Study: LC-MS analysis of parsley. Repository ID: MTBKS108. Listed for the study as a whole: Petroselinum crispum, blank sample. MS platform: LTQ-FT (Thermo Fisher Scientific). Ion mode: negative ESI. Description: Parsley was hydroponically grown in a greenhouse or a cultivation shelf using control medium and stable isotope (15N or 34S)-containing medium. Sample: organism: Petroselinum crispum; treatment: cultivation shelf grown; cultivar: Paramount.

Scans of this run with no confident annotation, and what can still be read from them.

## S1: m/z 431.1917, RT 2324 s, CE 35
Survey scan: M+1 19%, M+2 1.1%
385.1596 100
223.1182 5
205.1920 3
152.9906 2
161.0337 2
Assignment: Best ion formula, uncertain: C20H31O10-. A better scan would help confirm this. Much of the strong signal is not assigned to this ion.

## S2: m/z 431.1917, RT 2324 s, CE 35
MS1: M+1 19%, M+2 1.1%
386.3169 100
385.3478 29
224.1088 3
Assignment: The ion is C20H31O10-. A better scan would help confirm this. Much of the strong signal is not assigned to this ion.

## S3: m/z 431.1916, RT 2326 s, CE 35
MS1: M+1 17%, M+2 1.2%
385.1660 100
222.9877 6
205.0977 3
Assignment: The ion is C20H31O10-. A better scan would help confirm this. Much of the strong signal is not assigned to this ion.

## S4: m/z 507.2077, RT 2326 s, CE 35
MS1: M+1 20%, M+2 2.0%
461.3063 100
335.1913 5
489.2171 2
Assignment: The ion is C22H35O13-. A better scan would help confirm this. Much of the strong signal is not assigned to this ion.

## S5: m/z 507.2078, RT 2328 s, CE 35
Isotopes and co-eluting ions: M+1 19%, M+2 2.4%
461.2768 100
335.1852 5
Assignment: Best ion formula, uncertain: C22H35O13-. A better scan would help confirm this. Much of the strong signal is not assigned to this ion.

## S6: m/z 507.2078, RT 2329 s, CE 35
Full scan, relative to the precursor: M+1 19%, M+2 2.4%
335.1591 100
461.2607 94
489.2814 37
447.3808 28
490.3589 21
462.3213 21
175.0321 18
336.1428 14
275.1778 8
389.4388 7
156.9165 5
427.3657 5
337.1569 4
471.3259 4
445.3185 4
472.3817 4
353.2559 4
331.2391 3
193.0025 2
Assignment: Best ion formula, uncertain: C22H35O13-. A better scan would help confirm this. Much of the strong signal is not assigned to this ion.

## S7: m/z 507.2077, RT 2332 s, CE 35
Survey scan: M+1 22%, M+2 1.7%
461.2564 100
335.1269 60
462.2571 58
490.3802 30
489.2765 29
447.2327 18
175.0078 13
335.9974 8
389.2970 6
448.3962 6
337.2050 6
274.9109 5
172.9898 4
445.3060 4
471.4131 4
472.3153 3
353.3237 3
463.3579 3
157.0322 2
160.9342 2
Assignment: The ion is C22H35O13-. A better scan would help confirm this. Much of the strong signal is not assigned to this ion.

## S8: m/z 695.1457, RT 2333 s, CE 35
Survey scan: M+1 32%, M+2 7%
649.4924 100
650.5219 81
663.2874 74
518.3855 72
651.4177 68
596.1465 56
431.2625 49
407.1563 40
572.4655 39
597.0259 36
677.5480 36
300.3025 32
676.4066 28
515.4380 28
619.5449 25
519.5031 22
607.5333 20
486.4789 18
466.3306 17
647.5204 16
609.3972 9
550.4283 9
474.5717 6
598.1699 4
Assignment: Best ion formula, uncertain: C30H31O19-. A better scan would help confirm this. Much of the strong signal is not assigned to this ion.

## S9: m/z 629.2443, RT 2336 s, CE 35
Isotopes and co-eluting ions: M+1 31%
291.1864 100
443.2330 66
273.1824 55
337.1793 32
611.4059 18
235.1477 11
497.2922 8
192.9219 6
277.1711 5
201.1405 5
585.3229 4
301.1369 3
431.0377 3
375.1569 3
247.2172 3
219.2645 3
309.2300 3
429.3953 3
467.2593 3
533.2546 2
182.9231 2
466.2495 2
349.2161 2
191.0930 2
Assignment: Best ion formula, uncertain: C29H41O15-. A better scan would help confirm this. Much of the strong signal is not assigned to this ion.

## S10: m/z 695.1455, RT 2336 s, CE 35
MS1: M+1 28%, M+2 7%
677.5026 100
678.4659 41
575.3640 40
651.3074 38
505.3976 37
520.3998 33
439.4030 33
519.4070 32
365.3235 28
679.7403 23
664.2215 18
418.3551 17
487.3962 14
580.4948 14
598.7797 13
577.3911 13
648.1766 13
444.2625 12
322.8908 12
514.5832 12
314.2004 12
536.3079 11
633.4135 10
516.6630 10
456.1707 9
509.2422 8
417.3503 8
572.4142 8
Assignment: Best ion formula, uncertain: C30H31O19-. A better scan would help confirm this. Much of the strong signal is not assigned to this ion.

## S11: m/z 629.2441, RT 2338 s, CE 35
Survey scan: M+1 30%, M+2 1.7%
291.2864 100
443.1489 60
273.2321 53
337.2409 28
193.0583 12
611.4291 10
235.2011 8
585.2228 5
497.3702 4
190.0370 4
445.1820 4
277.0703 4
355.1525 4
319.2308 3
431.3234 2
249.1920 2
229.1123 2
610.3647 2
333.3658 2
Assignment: Best ion formula, uncertain: C29H41O15-. A better scan would help confirm this. Much of the strong signal is not assigned to this ion.

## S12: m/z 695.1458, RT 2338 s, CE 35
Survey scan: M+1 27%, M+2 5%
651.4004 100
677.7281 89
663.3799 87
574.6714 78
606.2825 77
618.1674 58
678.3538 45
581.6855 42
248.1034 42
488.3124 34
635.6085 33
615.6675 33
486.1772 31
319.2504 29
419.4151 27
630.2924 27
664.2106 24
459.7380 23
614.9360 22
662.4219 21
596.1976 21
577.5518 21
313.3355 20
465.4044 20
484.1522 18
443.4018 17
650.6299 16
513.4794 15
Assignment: Best ion formula, uncertain: C30H31O19-. A better scan would help confirm this. Much of the strong signal is not assigned to this ion.

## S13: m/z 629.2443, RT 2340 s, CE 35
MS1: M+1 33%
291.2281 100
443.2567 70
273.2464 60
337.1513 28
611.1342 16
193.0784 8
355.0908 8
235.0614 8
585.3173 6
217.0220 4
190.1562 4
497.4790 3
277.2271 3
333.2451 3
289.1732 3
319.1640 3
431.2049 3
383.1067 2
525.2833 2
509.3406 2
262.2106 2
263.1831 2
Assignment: Best ion formula, uncertain: C29H41O15-. A better scan would help confirm this. Much of the strong signal is not assigned to this ion.

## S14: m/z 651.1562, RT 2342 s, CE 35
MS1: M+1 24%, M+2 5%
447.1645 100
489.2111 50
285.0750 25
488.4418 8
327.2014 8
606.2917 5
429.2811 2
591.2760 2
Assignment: Likely formula C29H32O17 ([M-H]-, ion C29H31O17-). A better scan would help confirm this. Estimated probability 0.76.

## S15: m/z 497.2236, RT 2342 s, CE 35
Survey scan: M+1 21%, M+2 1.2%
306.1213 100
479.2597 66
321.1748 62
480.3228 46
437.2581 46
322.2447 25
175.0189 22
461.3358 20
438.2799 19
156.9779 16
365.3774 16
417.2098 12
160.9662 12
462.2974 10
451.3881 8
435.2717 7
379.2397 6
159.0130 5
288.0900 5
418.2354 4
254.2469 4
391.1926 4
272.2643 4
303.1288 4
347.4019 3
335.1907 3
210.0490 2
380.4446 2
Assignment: Best ion formula, uncertain: C21H37O13-. A better scan would help confirm this. Much of the strong signal is not assigned to this ion.

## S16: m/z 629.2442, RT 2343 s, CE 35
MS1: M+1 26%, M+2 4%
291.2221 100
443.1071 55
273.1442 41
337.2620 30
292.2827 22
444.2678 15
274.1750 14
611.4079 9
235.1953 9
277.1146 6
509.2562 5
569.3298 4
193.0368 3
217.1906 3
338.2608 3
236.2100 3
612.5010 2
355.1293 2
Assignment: Best ion formula, uncertain: C29H41O15-. A better scan would help confirm this. Much of the strong signal is not assigned to this ion.

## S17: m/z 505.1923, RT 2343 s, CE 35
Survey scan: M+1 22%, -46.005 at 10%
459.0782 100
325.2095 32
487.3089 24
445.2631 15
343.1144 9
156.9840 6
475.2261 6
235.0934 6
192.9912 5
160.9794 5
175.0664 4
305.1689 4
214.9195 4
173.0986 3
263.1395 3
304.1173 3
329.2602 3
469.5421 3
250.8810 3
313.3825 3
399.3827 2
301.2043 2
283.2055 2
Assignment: Best ion formula, uncertain: C22H33O13-. A better scan would help confirm this. Much of the strong signal is not assigned to this ion.

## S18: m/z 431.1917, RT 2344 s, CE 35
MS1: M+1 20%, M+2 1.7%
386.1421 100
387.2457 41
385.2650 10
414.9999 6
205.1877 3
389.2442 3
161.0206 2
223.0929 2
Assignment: Best ion formula, uncertain: C20H31O10-. A better scan would help confirm this. Much of the strong signal is not assigned to this ion.

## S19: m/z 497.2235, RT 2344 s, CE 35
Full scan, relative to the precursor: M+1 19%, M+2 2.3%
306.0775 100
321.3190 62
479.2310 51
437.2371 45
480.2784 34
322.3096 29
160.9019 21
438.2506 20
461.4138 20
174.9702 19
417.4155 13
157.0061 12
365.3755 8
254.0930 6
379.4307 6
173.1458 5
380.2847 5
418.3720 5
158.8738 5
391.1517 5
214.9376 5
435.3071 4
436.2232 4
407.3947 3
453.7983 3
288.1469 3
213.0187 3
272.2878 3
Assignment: Best ion formula, uncertain: C21H37O13-. A better scan would help confirm this. Much of the strong signal is not assigned to this ion.
